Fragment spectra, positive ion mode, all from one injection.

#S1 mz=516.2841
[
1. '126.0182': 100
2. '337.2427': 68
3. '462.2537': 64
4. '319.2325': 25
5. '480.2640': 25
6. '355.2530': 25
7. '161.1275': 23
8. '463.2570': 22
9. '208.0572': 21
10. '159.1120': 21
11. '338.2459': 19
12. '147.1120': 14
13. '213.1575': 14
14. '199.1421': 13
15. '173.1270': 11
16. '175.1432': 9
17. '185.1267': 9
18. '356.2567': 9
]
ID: Losses from the precursor: 2 H2O to 480.2640, 3 H2O to 462.2537. By mass alone: 147.1120 C6H15N2O2+, 126.0182 C5H4NO3+. Eluted at 240 s.

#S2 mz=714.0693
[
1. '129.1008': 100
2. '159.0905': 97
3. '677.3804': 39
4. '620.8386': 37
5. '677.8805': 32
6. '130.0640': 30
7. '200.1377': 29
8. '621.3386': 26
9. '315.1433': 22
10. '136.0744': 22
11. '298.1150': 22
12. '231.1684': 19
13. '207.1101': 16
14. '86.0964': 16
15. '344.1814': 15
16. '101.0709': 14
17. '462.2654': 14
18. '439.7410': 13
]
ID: By mass alone: 101.0709 C4H9N2O+, 86.0964 C5H12N+. Possible markers: 86.0964 (leucine or isoleucine immonium). Eluted at 242 s.

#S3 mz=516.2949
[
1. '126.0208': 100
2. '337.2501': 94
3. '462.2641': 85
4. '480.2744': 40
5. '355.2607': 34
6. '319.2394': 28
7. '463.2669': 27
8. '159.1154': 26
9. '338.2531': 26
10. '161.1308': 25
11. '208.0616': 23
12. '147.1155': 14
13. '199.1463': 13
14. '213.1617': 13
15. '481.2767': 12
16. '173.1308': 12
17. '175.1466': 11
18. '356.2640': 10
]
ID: Losses from the precursor: 2 H2O to 480.2744, 3 H2O to 462.2641. Eluted at 242 s.

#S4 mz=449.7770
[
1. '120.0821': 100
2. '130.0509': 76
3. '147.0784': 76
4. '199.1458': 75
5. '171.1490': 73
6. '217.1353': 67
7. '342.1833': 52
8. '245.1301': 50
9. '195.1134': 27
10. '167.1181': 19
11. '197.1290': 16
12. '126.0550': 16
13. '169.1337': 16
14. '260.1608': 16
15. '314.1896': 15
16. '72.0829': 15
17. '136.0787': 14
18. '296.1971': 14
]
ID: By mass alone: 171.1490 C9H19N2O+, 169.1337 C9H17N2O+, 167.1181 C9H15N2O+, 126.0550 C6H8NO2+. Eluted at 244 s.

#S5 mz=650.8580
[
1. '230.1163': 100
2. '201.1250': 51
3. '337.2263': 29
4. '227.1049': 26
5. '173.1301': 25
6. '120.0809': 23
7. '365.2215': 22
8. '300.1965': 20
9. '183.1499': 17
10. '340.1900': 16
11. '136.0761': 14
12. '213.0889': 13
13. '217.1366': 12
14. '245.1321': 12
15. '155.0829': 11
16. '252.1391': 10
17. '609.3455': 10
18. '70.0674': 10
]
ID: By mass alone: 136.0761 C8H10NO+. Eluted at 246 s.

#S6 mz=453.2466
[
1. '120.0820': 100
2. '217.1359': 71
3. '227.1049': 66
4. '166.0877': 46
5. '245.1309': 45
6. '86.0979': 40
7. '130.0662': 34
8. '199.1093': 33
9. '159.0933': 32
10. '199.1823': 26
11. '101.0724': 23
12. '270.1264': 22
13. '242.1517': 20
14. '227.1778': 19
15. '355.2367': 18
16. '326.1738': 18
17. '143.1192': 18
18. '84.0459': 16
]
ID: Tentative composition C23H34N4NaO4+. This ion alone may not settle the call. Eluted at 248 s.

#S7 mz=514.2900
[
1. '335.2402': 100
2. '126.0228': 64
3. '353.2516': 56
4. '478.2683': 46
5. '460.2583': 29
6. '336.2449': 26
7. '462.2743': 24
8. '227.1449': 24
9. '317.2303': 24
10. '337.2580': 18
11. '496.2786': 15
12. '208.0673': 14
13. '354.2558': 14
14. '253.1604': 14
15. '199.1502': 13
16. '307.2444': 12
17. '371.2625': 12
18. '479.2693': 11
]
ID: Losses from the precursor: H2O to 496.2786, 2 H2O to 478.2683, 3 H2O to 460.2583. Eluted at 250 s.

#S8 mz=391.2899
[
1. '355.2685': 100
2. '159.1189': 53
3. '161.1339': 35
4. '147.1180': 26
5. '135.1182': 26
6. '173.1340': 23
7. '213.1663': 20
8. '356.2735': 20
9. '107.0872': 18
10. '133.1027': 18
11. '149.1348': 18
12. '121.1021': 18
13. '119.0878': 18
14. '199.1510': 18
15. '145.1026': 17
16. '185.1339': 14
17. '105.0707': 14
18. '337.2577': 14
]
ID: Losses from the precursor: 2 H2O to 355.2685, 3 H2O to 337.2577. Eluted at 288 s.

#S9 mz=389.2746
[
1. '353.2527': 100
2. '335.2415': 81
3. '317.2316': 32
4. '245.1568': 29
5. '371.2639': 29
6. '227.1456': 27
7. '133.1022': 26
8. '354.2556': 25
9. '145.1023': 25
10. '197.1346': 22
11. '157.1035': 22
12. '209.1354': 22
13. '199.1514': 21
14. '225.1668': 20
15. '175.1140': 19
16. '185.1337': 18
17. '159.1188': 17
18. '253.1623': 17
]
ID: Losses from the precursor: H2O to 371.2639, 2 H2O to 353.2527. Eluted at 294 s.

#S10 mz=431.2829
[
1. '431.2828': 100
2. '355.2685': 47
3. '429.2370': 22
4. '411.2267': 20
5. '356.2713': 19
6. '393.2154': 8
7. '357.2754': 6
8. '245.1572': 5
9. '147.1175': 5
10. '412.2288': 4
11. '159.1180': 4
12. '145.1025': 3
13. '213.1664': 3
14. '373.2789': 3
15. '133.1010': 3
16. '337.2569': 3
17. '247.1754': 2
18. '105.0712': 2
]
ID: By mass alone: 147.1175 C11H15+, 133.1010 C10H13+. Eluted at 312 s.

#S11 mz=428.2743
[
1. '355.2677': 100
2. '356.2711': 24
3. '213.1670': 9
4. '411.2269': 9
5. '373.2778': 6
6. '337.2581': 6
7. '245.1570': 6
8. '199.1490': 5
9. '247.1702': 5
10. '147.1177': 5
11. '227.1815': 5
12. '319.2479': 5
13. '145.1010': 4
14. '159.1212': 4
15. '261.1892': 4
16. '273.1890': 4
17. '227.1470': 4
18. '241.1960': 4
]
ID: Ranked ion formulas (unconfirmed): C23H43NO2PS+ (67% of fragment height). Eluted at 316 s.

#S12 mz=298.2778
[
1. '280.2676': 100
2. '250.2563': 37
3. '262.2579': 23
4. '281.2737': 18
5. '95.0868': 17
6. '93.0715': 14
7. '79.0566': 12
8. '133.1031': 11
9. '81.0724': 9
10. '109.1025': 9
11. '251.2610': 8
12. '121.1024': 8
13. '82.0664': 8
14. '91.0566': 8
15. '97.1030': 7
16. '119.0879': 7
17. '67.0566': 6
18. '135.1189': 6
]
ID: Losses from the precursor: H2O to 280.2676, 2 H2O to 262.2579. Eluted at 349 s.

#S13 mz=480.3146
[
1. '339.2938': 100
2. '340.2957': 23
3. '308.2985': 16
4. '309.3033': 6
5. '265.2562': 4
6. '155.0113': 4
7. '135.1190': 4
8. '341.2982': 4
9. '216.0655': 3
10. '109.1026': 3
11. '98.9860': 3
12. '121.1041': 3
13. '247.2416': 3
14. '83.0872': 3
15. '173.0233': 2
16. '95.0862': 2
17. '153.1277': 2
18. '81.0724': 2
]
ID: Ranked ion formulas (unconfirmed): C27H46NO4S+ (58% of fragment height). Eluted at 398 s.

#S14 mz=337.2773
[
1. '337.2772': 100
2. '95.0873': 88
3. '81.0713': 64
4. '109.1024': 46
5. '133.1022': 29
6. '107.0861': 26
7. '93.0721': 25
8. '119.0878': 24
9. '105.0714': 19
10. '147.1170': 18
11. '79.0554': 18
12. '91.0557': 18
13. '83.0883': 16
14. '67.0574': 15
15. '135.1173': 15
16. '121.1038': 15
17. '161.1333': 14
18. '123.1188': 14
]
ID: By mass alone: 135.1173 C10H15+, 107.0861 C8H11+. Eluted at 454 s.

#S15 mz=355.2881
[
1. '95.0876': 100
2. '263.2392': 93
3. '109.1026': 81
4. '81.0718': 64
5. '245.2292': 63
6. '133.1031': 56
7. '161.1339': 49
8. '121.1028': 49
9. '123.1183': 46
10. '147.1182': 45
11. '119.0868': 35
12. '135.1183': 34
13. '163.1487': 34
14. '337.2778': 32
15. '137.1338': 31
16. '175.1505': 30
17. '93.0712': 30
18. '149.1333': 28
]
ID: Losses from the precursor: H2O to 337.2778. By mass alone: 163.1487 C12H19+. Eluted at 454 s.

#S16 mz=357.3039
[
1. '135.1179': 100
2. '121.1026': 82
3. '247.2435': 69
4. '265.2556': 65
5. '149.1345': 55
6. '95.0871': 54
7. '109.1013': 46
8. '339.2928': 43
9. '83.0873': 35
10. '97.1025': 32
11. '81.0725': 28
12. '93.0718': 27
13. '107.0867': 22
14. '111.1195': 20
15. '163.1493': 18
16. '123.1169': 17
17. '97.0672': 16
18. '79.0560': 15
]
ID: Losses from the precursor: H2O to 339.2928. By mass alone: 123.1169 C9H15+, 109.1013 C8H13+. Eluted at 482 s.

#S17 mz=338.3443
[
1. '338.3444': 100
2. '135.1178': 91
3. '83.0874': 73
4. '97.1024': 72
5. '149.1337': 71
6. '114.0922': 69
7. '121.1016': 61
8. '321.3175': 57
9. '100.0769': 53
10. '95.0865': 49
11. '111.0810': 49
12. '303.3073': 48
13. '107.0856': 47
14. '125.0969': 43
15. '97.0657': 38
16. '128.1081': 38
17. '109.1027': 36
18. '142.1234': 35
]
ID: Losses from the precursor: NH3 to 321.3175, H2O + NH3 to 303.3073. By mass alone: 121.1016 C9H13+, 111.0810 C7H11O+, 107.0856 C8H11+. Eluted at 553 s.

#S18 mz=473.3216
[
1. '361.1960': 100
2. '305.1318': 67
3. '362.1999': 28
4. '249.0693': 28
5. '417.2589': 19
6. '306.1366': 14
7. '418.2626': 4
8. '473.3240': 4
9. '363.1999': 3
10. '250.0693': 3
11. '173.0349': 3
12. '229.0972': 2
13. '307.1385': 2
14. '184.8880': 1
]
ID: Losses from the precursor: C4H8 to 417.2589. Ranked ion formulas (unconfirmed): C36H41+ (58% of fragment height). Eluted at 560 s.

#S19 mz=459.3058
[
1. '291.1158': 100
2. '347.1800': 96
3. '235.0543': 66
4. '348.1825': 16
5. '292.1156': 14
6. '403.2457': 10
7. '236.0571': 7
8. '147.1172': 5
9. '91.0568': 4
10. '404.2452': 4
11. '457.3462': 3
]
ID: By mass alone: 147.1172 C11H15+. Ranked ion formulas (unconfirmed): C35H39+ (61% of fragment height). Eluted at 565 s.

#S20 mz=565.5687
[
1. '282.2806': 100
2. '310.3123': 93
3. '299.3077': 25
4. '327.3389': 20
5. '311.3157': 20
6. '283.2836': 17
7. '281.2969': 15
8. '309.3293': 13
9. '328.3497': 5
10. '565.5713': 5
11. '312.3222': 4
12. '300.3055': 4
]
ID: Tentative composition C36H73N2O2+. The call may need more than this one scan. Eluted at 569 s.

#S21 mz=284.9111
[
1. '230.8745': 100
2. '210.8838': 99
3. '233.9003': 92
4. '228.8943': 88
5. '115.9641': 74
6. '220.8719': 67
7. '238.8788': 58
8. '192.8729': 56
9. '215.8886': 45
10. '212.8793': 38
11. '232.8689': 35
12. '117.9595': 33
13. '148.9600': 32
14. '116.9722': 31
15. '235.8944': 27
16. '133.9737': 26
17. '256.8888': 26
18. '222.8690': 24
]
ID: Likely inorganic or metal-containing ion. (p = 0.80). Eluted at 652 s.

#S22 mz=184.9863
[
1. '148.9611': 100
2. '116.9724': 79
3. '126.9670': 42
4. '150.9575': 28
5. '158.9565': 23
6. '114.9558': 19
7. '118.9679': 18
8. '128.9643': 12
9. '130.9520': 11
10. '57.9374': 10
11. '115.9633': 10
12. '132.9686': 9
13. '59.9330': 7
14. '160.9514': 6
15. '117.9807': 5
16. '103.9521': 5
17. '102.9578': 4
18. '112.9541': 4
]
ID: Likely inorganic or metal-containing ion. (p = 0.80). Eluted at 653 s.

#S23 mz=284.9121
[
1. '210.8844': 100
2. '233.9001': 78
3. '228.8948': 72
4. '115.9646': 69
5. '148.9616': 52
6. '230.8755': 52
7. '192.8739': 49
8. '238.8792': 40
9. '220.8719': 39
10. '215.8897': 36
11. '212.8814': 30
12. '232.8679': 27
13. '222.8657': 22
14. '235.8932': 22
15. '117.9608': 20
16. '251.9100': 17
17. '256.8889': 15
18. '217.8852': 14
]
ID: Likely inorganic or metal-containing ion. (p = 0.80). Eluted at 683 s.

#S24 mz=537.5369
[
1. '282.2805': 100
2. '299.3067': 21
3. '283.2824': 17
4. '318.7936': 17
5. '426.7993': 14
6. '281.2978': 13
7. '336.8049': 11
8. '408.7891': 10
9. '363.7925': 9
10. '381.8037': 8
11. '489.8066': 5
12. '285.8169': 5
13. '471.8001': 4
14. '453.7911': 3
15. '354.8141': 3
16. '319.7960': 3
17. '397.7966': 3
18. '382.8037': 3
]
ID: Tentative composition C34H69N2O2+. A better scan would help confirm this. Eluted at 683 s.

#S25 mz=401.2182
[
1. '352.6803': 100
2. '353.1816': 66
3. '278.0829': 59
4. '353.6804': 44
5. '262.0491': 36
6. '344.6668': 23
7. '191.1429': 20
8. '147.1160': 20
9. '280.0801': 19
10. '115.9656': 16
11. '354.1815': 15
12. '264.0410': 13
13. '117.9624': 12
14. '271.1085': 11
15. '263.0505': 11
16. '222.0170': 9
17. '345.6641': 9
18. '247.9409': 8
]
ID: Likely metal adduct ion. (p = 0.53). Eluted at 685 s.

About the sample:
Sample origin: Mus musculus
MS platform: impact
Method: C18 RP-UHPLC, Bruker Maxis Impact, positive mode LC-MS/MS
Keywords: GNPS, Metabolomics, mus musculus
Accession: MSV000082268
